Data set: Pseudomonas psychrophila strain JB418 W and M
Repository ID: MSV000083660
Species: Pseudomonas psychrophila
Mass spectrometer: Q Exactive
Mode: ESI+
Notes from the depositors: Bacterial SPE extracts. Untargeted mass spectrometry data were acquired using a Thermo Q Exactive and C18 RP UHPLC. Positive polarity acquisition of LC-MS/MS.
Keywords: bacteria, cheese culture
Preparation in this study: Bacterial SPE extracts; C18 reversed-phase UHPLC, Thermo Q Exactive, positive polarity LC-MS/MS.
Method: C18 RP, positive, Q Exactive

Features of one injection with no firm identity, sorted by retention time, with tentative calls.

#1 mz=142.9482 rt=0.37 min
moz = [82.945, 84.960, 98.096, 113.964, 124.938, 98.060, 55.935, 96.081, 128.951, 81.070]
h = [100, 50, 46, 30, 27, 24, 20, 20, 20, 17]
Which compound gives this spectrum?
Reads as inorganic or metal-containing ion. (p = 0.65)

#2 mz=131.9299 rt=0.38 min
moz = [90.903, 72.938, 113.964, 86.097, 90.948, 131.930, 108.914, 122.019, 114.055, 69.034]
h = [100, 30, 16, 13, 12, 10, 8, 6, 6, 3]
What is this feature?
Reads as inorganic or metal-containing ion. (p = 0.80)

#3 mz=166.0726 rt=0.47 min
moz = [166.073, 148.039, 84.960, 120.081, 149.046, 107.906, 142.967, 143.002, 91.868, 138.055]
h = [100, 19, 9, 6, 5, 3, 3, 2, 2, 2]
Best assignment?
The ion is C6H8N5O+. This scan alone may not settle the call.

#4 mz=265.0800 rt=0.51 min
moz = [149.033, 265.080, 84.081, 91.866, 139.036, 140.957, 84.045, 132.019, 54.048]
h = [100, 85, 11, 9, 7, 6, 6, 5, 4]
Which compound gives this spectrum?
[M+Na]+ of C10H14N2O5; probably Thymidine, Cc1cn(C2CC(O)C(CO)O2)c(=O)[nH]c1=O or a near isomer. Class: Pyrimidine nucleosides. (p = 0.73).
Peaks: 84.045: C4H6NO+ loss of C6H8NNaO4 | 84.081: C5H10N+ loss of C5H4NNaO5 | 149.033: C5H6N2NaO2+ loss of C5H8O3 | 265.080: precursor
Ranked candidates for C10H14N2O5 [M+Na]+: Thymidine, Cc1cn(C2CC(O)C(CO)O2)c(=O)[nH]c1=O, p=0.47 | Cc1cn(C2OCC(O)C2CO)c(=O)nc1O, p=0.04 | not listed, p=0.49

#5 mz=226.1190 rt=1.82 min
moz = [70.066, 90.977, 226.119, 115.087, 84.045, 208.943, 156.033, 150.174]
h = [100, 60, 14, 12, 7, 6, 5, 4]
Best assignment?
Tentative composition C10H16N3O3+. This spectrum alone may not be enough to confirm it. (p = 0.83).
Peaks: 70.066: C4H8N+ loss of C6H8N2O3 | 84.045: C4H6NO+ loss of C6H10N2O2 | 115.087: C5H11N2O+ loss of C5H5NO2 | 226.119: precursor

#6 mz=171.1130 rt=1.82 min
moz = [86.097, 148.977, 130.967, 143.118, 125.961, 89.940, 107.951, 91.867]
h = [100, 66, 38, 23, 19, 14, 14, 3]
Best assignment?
Tentative composition C8H15N2O2+. This spectrum alone may not be enough to confirm it. Much of the strong signal is not assigned to this ion.

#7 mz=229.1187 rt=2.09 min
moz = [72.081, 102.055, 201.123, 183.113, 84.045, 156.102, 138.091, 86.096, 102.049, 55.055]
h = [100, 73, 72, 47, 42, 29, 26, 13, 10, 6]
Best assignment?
The ion is C10H17N2O4+. This scan alone may not settle the call. (p = 0.97).
Peaks: 55.055: C4H7+ loss of C6H10N2O4 | 72.081: C4H10N+ loss of C6H7NO4 | 84.045: C4H6NO+ loss of C6H11NO3 | 86.096: C5H12N+ loss of C5H5NO4 | 102.055: C4H8NO2+ loss of C6H9NO2 | 138.091: C8H12NO+ loss of C2H5NO3 | 156.102: C8H14NO2+ loss of C2H3NO2 | 183.113: C9H15N2O2+ loss of CH2O2 | 201.123: C9H17N2O3+ loss of CO

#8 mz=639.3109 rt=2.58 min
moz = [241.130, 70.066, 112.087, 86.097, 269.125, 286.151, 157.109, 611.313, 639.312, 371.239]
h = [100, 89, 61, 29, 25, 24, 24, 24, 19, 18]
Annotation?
By mass alone: 112.087 C5H10N3+, 86.097 C5H12N+, 70.066 C4H8N+.
